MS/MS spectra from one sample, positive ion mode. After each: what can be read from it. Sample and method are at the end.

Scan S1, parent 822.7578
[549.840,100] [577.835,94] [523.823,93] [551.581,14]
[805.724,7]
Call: Composition C51H100NO6+; not identified further. A better scan would help confirm this. Much of the strong signal is not assigned to this ion. tR 1667 s.

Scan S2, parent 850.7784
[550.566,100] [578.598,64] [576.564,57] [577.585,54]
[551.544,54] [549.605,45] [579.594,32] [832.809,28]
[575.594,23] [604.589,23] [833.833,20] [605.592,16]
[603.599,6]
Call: Best ion formula, uncertain: C53H102NO6+. The selected precursor is its M+2 isotope peak. tR 1669 s.

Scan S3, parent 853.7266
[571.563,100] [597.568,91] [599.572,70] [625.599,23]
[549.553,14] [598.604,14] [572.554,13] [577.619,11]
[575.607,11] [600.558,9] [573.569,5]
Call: Composition C53H98NaO6+; not identified further. A better scan would help confirm this. tR 1671 s.

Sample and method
Species: Homo sapiens
Mass spectrometer: LTQ Orbitrap Velos
Sample metadata: time: 48 h; strain: HEK293T; material: cells; treatment: viral protein S plasmid
Project: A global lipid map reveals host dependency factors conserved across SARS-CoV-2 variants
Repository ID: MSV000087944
